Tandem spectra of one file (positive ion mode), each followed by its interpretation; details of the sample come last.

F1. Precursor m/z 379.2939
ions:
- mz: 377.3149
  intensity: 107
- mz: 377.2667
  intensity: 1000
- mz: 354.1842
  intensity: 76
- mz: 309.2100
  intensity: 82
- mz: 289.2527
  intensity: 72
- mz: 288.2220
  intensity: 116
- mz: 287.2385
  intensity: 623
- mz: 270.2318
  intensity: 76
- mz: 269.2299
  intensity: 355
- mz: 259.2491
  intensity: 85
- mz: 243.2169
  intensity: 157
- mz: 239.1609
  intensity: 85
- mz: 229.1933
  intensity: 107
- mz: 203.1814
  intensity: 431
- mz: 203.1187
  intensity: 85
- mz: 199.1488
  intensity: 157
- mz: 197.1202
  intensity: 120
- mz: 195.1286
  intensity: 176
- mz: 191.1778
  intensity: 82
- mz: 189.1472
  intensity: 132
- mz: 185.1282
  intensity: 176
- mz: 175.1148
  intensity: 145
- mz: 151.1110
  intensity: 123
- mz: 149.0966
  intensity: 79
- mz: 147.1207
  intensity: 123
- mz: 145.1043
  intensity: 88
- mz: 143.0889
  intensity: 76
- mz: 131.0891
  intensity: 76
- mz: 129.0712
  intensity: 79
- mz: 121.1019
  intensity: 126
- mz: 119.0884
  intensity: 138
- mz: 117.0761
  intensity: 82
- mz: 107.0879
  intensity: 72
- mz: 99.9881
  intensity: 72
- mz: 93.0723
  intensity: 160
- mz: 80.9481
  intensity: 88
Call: By mass alone: 149.0966 C10H13O+, 121.1019 C9H13+. Retention time: 6.7 min.

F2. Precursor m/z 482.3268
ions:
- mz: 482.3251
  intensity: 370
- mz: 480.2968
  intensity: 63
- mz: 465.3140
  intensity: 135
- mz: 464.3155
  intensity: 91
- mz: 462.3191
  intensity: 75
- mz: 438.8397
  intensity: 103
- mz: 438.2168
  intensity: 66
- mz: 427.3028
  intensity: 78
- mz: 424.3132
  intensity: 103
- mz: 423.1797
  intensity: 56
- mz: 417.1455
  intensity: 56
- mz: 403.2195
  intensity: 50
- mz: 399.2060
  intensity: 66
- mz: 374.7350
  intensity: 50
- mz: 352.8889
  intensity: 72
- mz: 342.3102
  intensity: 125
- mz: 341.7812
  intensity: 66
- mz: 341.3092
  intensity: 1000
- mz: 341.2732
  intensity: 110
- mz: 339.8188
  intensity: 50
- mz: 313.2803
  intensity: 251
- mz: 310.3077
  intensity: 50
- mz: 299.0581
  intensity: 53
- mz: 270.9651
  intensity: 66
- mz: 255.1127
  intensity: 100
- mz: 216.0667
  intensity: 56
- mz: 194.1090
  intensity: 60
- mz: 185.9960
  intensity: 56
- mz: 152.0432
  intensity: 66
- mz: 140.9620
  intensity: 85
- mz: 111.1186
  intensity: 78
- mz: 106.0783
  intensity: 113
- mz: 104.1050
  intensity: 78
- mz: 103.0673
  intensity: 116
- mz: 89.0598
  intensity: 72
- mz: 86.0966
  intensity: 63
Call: Mass differences fit C2H8NO4P to 341.3092. By mass alone: 89.0598 C4H9O2+, 86.0966 C5H12N+. Retention time: 7.3 min.

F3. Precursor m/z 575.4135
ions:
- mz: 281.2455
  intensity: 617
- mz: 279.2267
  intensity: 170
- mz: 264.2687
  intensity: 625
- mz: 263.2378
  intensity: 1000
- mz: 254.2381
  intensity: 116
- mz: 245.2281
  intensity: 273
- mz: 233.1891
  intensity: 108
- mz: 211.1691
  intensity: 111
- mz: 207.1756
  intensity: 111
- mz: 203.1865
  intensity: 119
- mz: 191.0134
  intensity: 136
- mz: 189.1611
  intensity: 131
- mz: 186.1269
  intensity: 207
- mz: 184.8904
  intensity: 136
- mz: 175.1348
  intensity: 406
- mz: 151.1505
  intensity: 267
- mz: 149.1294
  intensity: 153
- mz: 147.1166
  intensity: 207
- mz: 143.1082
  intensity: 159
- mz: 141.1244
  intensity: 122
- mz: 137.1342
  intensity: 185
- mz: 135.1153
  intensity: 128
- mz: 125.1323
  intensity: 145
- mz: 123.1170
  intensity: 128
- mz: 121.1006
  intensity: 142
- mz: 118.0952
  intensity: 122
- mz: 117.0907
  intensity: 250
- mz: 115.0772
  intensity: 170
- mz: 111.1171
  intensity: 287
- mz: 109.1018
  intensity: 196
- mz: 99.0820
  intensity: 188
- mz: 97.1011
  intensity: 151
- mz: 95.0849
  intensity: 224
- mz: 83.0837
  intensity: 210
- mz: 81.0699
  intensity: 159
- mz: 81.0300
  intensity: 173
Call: By mass alone: 147.1166 C11H15+, 125.1323 C9H17+, 123.1170 C9H15+, 121.1006 C9H13+, 111.1171 C8H15+, 109.1018 C8H13+, 97.1011 C7H13+, 95.0849 C7H11+, 81.0699 C6H9+. Retention time: 8.8 min.

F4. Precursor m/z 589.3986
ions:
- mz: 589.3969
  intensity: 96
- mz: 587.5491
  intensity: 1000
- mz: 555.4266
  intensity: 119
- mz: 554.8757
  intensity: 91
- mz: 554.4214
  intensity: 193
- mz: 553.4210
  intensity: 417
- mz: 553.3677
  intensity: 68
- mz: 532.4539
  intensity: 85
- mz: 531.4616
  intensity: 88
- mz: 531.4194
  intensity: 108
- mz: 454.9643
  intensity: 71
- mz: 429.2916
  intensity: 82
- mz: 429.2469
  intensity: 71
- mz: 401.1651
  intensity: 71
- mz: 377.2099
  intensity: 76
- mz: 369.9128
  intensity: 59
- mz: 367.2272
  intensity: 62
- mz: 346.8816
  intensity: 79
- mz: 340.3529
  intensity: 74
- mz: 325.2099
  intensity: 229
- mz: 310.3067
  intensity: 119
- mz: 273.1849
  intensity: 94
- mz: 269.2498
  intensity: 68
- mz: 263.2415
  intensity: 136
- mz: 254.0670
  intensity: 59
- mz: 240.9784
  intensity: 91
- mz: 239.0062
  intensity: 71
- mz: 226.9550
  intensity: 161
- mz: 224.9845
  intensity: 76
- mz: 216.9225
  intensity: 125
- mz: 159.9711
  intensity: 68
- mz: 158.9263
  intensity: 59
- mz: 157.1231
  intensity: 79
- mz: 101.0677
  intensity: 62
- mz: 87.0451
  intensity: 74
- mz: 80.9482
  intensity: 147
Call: Mass differences fit HCl to 553.4210. By mass alone: 157.1231 C9H17O2+, 87.0451 C4H7O2+. Retention time: 9.6 min.

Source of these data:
Organism or sample type: Homo sapiens
Mass spectrometer: impact
Run details: material: feces; clinical group: healthy; method: C18 reverse phase, ESI positive, Maxis Impact HD; extract: ethanol-water (9:1); time: day 0
Data set: Malawi Legume Study
Keywords: Stool, metabolomics
Accession: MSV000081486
